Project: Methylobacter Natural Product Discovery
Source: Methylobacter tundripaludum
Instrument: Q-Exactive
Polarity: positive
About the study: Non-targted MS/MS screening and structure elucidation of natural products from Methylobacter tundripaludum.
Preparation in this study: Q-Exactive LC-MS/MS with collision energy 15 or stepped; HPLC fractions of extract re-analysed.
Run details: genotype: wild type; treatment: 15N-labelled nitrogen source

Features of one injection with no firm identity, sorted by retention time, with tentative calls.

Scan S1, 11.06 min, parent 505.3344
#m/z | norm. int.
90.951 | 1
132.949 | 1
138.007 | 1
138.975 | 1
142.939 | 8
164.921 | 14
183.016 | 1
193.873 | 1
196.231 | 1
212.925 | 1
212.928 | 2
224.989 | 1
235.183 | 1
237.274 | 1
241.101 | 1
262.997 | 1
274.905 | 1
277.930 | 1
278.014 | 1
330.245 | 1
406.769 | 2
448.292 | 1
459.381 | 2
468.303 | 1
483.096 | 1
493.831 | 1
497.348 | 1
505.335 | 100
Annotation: Tentative composition C24H50NaO9+. Another ion of the same compound would help confirm this.

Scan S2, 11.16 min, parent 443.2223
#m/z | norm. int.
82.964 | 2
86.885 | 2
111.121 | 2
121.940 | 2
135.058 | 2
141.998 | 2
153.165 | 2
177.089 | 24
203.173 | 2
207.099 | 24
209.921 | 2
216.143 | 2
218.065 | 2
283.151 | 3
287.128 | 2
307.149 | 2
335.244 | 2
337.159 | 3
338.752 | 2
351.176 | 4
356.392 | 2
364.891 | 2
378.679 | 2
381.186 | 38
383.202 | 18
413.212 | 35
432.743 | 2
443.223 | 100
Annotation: Tentatively COCOCN(COC)c1nc(N(COC)COC)nc(N(COC)COC)n1 or a related isomer (C16H32N6O7, [M+Na]+). Class: Organonitrogen compounds. Confidence 0.51.
Assigned peaks: 141.998 CH4NO7+ | 216.143 C6H19N5NaO2+ | 337.159 C12H22N6NaO4+ | 351.176 C13H24N6NaO4+ loss of C3H8O3 | 383.202 C14H28N6NaO5+ loss of C2H4O2 | 413.212 C15H30N6NaO6+ loss of CH2O | 443.223 precursor
Chance of each structure for C16H32N6O7 [M+Na]+: COCOCN(COC)c1nc(N(COC)COC)nc(N(COC)COC)n1, p=0.27 | COCN(COC)c1nc(N(COC)COC)nc(N(COC)COCCO)n1 (in silico), p=0.12 | none of these, p=0.61

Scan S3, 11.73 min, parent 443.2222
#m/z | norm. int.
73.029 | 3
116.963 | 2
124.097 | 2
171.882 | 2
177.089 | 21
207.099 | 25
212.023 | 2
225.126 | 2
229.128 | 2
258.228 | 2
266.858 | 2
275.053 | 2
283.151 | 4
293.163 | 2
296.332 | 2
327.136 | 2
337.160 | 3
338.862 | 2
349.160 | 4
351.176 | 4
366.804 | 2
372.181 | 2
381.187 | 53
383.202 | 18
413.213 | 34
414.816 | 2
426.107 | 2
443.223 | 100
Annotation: Tentatively COCOCN(COC)c1nc(N(COC)COC)nc(N(COC)COC)n1 or a related isomer (C16H32N6O7, [M+Na]+). Class: Organonitrogen compounds. Confidence 0.51.
Assigned peaks: 73.029 C3H5O2+ | 337.160 C12H22N6NaO4+ | 383.202 C14H28N6NaO5+ loss of C2H4O2 | 413.213 C15H30N6NaO6+ loss of CH2O | 443.223 precursor
Chance of each structure for C16H32N6O7 [M+Na]+: COCOCN(COC)c1nc(N(COC)COC)nc(N(COC)COC)n1, p=0.27 | COCN(COC)c1nc(N(COC)COC)nc(N(COC)COCCO)n1 (in silico), p=0.12 | none of these, p=0.61

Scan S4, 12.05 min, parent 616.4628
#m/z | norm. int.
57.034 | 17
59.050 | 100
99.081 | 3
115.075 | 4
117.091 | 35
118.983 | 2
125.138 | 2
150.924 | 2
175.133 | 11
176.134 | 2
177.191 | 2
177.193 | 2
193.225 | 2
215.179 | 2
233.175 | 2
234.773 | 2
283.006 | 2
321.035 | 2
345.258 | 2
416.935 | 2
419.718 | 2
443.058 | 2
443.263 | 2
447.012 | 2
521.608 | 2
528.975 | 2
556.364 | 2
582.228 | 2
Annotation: Likely PPG (10), CC(O)COC(C)COC(C)COC(C)COC(C)COC(C)COC(C)COC(C)COC(C)COC(C)CO (C30H62O11, [M+NH4]+). Class: Organooxygen compounds. Confidence 0.70.
Assigned peaks: 57.034 C3H5O+ | 59.050 C3H7O+ | 117.091 C6H13O2+ | 175.133 C9H19O3+
Chance of each structure for C30H62O11 [M+NH4]+: PPG (10), CC(O)COC(C)COC(C)COC(C)COC(C)COC(C)COC(C)COC(C)COC(C)COC(C)CO, p=0.70 | CC(O)COC(C)COC(C)COC(C)COC(C)COCC(C)OCC(C)OCC(C)OCC(C)OCC(C)O, p=0.06 | none of these, p=0.24

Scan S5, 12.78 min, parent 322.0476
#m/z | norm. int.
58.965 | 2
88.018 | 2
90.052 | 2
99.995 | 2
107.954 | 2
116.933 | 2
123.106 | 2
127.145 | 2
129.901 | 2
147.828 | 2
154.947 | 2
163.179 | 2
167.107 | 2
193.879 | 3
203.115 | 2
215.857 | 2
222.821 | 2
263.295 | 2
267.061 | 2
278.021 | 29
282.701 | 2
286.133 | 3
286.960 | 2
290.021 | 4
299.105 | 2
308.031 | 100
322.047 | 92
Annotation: Tentative formulas, best first: C15H13ClNO5+ (score 0.31, explains 44%).

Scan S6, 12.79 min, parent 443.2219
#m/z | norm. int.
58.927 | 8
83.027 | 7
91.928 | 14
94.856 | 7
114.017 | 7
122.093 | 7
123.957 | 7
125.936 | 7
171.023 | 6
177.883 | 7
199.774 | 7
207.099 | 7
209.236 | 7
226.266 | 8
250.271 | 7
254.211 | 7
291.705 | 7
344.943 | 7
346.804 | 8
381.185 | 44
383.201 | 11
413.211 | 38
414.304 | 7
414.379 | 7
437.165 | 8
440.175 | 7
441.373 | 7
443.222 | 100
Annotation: The ion is C16H32N6NaO7+. A better scan would help confirm this.
